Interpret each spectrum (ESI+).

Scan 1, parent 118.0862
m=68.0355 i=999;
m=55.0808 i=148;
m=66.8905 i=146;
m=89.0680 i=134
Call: Ion formula C5H12NO2+; adduct and structure open. Some main peaks are unassigned, so the spectrum may be mixed. Retention time: 10.1 min. Collision energy 30.

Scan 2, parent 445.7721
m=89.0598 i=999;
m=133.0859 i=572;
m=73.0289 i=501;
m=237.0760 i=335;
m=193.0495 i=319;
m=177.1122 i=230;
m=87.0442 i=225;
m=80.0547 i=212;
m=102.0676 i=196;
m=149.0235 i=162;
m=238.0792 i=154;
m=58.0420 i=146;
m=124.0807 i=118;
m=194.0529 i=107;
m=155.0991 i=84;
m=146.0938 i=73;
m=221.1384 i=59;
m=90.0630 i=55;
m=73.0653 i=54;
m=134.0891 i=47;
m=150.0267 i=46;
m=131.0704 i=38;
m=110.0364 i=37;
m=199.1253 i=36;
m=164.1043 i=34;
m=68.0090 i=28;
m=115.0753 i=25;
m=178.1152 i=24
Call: Fragments with one fitting formula: 89.0598 C4H9O2+, 87.0442 C4H7O2+, 73.0653 C4H9O+, 73.0289 C3H5O2+. Possible markers: 89.0598 (polyethylene glycol unit). Formula: undetermined. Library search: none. The spectrum may be mixed. Retention time: 10.1 min. Collision energy 30.

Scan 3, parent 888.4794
m=237.0759 i=999 [C12H13O5+];
m=193.0496 i=417 [C10H9O4+];
m=89.0598 i=394 [C4H9O2+];
m=888.4803 i=318 [C40H74NO20+ precursor];
m=133.0859 i=195;
m=149.0235 i=159 [C8H5O3+];
m=281.1021 i=120 [C14H17O6+];
m=871.4523 i=88 [C40H71O20+ (loss of NH3)];
m=238.0791 i=85;
m=177.1122 i=77 [C8H17O4+];
m=369.1543 i=72 [C18H25O8+];
m=87.0443 i=64 [C4H7O2+];
m=325.1291 i=49 [C16H21O7+];
m=853.4424 i=49 [C40H69O19+ (loss of H2O + NH3)];
m=67.9721 i=39;
m=413.1788 i=27;
m=872.4558 i=24;
m=194.0530 i=21;
m=263.0915 i=21
Call: Ion formula probably C40H74NO20+. Retention time: 10.1 min. Collision energy 30.

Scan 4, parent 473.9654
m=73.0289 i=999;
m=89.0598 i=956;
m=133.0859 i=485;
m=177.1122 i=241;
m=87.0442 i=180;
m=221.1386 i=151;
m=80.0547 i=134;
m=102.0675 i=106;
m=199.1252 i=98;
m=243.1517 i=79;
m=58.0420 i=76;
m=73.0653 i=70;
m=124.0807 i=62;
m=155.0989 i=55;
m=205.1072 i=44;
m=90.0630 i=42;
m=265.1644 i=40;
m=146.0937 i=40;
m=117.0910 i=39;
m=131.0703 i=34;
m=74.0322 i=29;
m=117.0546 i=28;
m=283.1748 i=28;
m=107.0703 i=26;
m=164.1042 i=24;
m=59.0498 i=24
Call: Fragments with one fitting formula: 89.0598 C4H9O2+, 87.0442 C4H7O2+, 73.0653 C4H9O+, 73.0289 C3H5O2+. Possible markers: 89.0598 (polyethylene glycol unit). Formula: undetermined. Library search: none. The spectrum may be mixed. Retention time: 10.1 min. Collision energy 30.

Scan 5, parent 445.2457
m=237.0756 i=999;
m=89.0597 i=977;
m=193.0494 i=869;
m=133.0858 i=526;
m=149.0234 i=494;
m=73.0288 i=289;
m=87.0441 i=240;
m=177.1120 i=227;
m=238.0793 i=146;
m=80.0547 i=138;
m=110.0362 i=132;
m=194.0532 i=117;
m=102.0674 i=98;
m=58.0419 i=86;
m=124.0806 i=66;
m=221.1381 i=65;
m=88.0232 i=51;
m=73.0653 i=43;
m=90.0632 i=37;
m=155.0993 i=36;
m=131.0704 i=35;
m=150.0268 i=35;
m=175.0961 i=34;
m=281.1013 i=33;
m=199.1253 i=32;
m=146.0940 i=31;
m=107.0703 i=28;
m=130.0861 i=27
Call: Fragments with one fitting formula: 89.0597 C4H9O2+, 87.0441 C4H7O2+, 73.0288 C3H5O2+. Possible markers: 89.0597 (polyethylene glycol unit). Formula: undetermined. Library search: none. The spectrum may be mixed. Retention time: 10.1 min. Collision energy 30.

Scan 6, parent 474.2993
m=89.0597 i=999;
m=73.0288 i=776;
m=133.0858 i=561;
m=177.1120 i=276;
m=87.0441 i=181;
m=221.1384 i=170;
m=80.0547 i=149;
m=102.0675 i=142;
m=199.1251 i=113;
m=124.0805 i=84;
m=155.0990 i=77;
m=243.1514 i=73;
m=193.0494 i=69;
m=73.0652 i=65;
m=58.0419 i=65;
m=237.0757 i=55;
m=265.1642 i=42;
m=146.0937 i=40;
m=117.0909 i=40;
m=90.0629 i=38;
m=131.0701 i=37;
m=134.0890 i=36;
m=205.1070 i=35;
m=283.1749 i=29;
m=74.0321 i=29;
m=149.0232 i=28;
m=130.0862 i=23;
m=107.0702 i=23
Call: Fragments with one fitting formula: 89.0597 C4H9O2+, 87.0441 C4H7O2+, 73.0652 C4H9O+, 73.0288 C3H5O2+. Possible markers: 89.0597 (polyethylene glycol unit). Formula: undetermined. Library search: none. The spectrum may be mixed. Retention time: 10.2 min. Collision energy 30.

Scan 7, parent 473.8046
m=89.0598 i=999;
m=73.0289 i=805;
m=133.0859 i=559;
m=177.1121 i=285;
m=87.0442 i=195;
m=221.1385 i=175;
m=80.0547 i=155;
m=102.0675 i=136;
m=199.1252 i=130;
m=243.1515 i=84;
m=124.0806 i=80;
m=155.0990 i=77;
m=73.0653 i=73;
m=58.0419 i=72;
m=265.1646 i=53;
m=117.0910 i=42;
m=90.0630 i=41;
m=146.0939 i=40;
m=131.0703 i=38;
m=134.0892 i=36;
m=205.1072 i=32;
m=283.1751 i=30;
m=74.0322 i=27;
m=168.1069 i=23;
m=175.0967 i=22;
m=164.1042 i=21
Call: Fragments with one fitting formula: 89.0598 C4H9O2+, 87.0442 C4H7O2+, 73.0653 C4H9O+, 73.0289 C3H5O2+. Possible markers: 89.0598 (polyethylene glycol unit). Formula: undetermined. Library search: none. The spectrum may be mixed. Retention time: 10.2 min. Collision energy 30.

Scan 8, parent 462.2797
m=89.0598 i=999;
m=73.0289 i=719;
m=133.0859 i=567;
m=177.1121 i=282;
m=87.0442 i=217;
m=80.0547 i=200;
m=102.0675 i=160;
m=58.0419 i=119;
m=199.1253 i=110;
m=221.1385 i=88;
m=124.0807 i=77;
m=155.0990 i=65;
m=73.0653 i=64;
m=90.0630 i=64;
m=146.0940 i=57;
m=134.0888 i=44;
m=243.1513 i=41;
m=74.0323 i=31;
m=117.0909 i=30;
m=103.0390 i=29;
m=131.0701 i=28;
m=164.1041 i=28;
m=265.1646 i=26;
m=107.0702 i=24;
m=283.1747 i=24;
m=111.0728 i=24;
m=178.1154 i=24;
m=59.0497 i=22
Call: Fragments with one fitting formula: 89.0598 C4H9O2+, 87.0442 C4H7O2+, 73.0653 C4H9O+, 73.0289 C3H5O2+. Possible markers: 89.0598 (polyethylene glycol unit). Formula: undetermined. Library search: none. The spectrum may be mixed. Retention time: 10.2 min. Collision energy 30.

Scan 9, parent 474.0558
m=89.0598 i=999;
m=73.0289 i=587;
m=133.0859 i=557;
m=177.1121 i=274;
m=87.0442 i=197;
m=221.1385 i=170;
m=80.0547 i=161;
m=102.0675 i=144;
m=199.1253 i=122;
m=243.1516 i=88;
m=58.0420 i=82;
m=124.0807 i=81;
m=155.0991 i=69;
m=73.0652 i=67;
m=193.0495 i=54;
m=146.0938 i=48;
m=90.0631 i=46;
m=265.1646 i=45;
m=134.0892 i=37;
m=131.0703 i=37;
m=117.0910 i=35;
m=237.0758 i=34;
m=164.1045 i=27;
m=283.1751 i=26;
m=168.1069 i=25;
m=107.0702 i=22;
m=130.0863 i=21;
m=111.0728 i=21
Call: Candidate ion formulas, none certain: C14H22NO13P2+ (79% of fragment height). Assuming C14H22NO13P2+: assigned ions: 193.0495 C10H9O4+, 177.1121 C8H17O4+, 89.0598 C4H9O2+, 87.0442 C4H7O2+, 73.0652 C4H9O+, 73.0289 C3H5O2+. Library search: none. The spectrum may be mixed. Retention time: 10.2 min. Collision energy 30.

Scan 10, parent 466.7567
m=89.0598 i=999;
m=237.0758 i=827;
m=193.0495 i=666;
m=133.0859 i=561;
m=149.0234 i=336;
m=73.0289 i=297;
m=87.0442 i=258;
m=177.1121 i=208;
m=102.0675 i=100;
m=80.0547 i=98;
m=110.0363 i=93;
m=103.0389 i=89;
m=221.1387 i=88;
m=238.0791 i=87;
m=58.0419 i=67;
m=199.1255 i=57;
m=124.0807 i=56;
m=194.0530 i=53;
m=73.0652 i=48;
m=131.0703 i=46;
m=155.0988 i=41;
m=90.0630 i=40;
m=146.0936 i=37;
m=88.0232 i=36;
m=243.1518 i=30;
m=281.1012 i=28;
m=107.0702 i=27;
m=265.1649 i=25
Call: Fragments with one fitting formula: 103.0389 C4H7O3+, 89.0598 C4H9O2+, 87.0442 C4H7O2+, 73.0289 C3H5O2+. Possible markers: 89.0598 (polyethylene glycol unit). Formula: undetermined. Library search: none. The spectrum may be mixed. Retention time: 10.2 min. Collision energy 30.

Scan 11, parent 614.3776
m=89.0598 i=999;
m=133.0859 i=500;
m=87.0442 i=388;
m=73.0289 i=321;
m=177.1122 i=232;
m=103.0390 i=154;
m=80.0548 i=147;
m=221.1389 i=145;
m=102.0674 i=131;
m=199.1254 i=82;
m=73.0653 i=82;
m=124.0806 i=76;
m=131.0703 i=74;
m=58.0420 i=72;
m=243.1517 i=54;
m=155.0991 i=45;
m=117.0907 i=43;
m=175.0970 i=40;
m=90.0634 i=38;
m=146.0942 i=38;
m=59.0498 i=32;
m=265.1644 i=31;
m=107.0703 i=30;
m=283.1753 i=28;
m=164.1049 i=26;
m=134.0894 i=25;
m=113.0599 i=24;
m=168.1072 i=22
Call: Fragments with one fitting formula: 131.0703 C6H11O3+, 103.0390 C4H7O3+, 89.0598 C4H9O2+, 87.0442 C4H7O2+, 73.0653 C4H9O+, 73.0289 C3H5O2+. Possible markers: 89.0598 (polyethylene glycol unit). Formula: undetermined. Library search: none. The spectrum may be mixed. Retention time: 10.2 min. Collision energy 30.

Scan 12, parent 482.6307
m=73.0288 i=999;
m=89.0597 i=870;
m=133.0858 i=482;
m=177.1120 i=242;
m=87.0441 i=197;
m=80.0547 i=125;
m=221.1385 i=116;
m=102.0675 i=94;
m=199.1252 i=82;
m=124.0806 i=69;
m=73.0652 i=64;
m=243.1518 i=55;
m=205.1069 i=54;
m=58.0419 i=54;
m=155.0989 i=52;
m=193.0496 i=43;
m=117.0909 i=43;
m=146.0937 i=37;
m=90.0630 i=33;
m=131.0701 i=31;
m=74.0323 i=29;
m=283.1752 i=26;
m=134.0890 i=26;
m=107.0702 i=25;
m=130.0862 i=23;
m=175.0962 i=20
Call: Fragments with one fitting formula: 89.0597 C4H9O2+, 87.0441 C4H7O2+, 73.0652 C4H9O+, 73.0288 C3H5O2+. Possible markers: 89.0597 (polyethylene glycol unit). Formula: undetermined. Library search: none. The spectrum may be mixed. Retention time: 10.2 min. Collision energy 30.

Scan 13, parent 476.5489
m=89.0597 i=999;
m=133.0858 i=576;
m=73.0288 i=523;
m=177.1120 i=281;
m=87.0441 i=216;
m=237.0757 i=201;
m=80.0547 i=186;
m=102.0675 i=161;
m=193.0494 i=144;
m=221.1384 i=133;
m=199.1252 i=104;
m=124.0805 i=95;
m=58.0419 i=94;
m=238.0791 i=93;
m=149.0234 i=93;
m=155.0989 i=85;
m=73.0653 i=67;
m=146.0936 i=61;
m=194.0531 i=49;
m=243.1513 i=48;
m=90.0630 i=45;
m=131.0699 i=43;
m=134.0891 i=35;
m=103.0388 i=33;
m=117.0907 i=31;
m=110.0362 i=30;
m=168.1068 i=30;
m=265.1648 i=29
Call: Fragments with one fitting formula: 89.0597 C4H9O2+, 87.0441 C4H7O2+, 73.0653 C4H9O+, 73.0288 C3H5O2+. Possible markers: 89.0597 (polyethylene glycol unit). Formula: undetermined. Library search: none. The spectrum may be mixed. Retention time: 10.2 min. Collision energy 30.

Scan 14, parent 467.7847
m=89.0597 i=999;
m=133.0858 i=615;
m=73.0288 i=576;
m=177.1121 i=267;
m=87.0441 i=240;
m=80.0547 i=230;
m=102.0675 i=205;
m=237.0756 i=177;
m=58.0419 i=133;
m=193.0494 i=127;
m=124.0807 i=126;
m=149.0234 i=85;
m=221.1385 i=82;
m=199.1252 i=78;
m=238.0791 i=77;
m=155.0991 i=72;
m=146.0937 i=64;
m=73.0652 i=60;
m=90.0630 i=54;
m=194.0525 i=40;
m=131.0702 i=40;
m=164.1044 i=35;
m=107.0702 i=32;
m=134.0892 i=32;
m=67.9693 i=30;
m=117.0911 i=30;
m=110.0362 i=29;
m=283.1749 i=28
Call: Fragments with one fitting formula: 89.0597 C4H9O2+, 87.0441 C4H7O2+, 73.0652 C4H9O+, 73.0288 C3H5O2+. Possible markers: 89.0597 (polyethylene glycol unit). Formula: undetermined. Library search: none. The spectrum may be mixed. Retention time: 10.2 min. Collision energy 30.

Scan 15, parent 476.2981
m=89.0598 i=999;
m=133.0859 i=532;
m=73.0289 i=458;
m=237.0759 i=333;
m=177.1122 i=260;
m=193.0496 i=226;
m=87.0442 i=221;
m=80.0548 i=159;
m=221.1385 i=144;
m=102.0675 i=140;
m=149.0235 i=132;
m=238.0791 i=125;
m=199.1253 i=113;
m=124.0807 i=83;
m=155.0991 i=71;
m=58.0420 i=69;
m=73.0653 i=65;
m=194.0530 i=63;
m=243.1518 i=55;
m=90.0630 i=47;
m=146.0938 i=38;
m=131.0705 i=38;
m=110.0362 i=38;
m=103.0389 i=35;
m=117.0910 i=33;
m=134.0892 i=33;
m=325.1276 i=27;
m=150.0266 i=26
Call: Fragments with one fitting formula: 89.0598 C4H9O2+, 87.0442 C4H7O2+, 73.0653 C4H9O+, 73.0289 C3H5O2+. Possible markers: 89.0598 (polyethylene glycol unit). Formula: undetermined. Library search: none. The spectrum may be mixed. Retention time: 10.2 min. Collision energy 30.

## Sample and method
Acquired on: Thermo Scientific Q Exactive Plus
